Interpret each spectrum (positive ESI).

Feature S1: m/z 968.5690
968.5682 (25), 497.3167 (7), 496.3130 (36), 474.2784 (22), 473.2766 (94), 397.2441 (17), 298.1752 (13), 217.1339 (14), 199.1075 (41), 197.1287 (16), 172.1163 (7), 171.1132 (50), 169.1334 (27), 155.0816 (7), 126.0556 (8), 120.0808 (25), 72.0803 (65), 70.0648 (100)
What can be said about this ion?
Low-mass fragments fit 171.1132 C8H15N2O2+, 169.1334 C9H17N2O+, 155.0816 C7H11N2O2+, 126.0556 C6H8NO2+, 120.0808 C8H10N+, 72.0803 C4H10N+, 70.0648 C4H8N+. Eluted at 10.8 min.

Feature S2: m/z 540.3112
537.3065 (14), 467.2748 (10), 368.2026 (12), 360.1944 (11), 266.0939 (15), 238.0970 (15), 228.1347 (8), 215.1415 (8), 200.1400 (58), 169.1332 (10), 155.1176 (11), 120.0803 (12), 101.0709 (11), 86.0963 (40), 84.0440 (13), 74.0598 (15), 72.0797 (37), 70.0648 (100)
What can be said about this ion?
Low-mass fragments fit 101.0709 C4H9N2O+, 86.0963 C5H12N+, 84.0440 C4H6NO+, 74.0598 C3H8NO+, 70.0648 C4H8N+. Eluted at 10.8 min.

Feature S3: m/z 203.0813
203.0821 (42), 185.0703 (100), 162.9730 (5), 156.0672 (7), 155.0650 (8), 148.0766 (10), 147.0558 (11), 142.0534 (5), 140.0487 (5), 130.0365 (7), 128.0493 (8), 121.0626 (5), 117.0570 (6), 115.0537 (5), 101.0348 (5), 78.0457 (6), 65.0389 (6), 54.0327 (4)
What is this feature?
Tentatively Vasicinone, O=c1c2ccccc2nc2n1CCC2O (C11H10N2O2, [M+H]+). Eluted at 10.7 min.
Peak formulas, by exact mass: 65.0389: C5H5+ loss of C6H6N2O2; 101.0348: C3H5N2O2+ loss of C8H6; 115.0537: C9H7+ loss of C2H4N2O2; 128.0493: C9H6N+ loss of C2H5NO2; 140.0487: C10H6N+ loss of CH5NO2; 147.0558: C8H7N2O+ loss of C3H4O; 148.0766: C9H10NO+ loss of C2HNO; 185.0703: C11H9N2O+ loss of H2O; 203.0821: precursor
Structure candidates for C11H10N2O2 [M+H]+, most likely first: 0.58 Vasicinone, O=c1c2ccccc2nc2n1CCC2O; 0.42 not listed

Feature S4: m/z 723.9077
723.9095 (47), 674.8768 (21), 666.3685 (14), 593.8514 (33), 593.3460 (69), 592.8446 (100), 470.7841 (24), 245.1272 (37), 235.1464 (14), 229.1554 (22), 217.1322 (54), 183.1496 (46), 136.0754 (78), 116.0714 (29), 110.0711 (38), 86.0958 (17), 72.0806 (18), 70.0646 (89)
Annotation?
Low-mass fragments fit 110.0711 C5H8N3+, 72.0806 C4H10N+, 70.0646 C4H8N+. Eluted at 10.8 min.

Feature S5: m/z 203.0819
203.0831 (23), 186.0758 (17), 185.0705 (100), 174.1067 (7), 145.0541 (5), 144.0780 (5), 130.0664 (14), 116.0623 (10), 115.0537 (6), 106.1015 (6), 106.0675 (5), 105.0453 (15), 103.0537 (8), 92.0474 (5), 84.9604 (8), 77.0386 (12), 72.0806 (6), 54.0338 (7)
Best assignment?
Tentatively Vasicinone, O=c1c2ccccc2nc2n1CCC2O (C11H10N2O2, [M+H]+). Eluted at 10.7 min.
Peak formulas, by exact mass: 54.0338: C3H4N+ loss of C8H7NO2; 77.0386: C6H5+ loss of C5H6N2O2; 103.0537: C8H7+ loss of C3H4N2O2; 105.0453: C6H5N2+ loss of C5H6O2; 115.0537: C9H7+ loss of C2H4N2O2; 185.0705: C11H9N2O+ loss of H2O; 203.0831: precursor
Structure candidates for C11H10N2O2 [M+H]+, most likely first: 0.63 Vasicinone, O=c1c2ccccc2nc2n1CCC2O; 0.37 not listed

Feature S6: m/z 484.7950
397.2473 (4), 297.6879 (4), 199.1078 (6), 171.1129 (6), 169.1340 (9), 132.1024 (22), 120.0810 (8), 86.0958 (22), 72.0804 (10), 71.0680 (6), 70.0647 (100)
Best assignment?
Low-mass fragments fit 171.1129 C8H15N2O2+, 169.1340 C9H17N2O+, 132.1024 C6H14NO2+, 120.0810 C8H10N+, 72.0804 C4H10N+, 70.0647 C4H8N+. Eluted at 10.7 min.

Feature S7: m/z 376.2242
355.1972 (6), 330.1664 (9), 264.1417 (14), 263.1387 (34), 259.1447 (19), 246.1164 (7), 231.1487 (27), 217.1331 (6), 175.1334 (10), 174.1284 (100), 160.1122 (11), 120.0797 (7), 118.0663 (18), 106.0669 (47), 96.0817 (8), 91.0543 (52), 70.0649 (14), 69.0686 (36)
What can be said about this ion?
Best ion formula, uncertain: C20H30N3O4+. This scan alone may not settle the call. Eluted at 10.7 min.
Peak formulas, by exact mass: 70.0649: C4H8N+; 91.0543: C7H7+; 96.0817: C6H10N+; 160.1122: C11H14N+; 174.1284: C12H16N+; 217.1331: C13H17N2O+ loss of C7H13NO3; 231.1487: C14H19N2O+ loss of C6H11NO3; 259.1447: C15H19N2O2+ loss of C5H11NO2; 263.1387: C14H19N2O3+ loss of C6H11NO

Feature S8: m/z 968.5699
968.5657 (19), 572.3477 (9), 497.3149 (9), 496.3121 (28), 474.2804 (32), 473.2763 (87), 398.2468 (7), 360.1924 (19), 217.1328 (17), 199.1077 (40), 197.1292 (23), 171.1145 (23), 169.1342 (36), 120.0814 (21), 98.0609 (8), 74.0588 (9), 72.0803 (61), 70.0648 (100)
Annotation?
Low-mass fragments fit 169.1342 C9H17N2O+, 120.0814 C8H10N+, 72.0803 C4H10N+, 70.0648 C4H8N+. Eluted at 10.7 min.

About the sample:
Species: Pseudomonas aeruginosa
Acquired on: timsTOF Pro
Preparation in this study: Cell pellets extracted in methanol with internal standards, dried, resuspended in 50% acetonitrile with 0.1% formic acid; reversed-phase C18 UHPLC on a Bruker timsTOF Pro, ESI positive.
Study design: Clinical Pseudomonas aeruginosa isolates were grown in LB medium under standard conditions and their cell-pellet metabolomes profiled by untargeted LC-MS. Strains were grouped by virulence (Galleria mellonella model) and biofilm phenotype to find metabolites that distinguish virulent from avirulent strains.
Material: bacterial cell pellet
Method: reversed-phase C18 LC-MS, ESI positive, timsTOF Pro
Medium: LB medium
Extract: methanol
Strain: isolate CH2706
Time: grown to OD600 about 2
Title: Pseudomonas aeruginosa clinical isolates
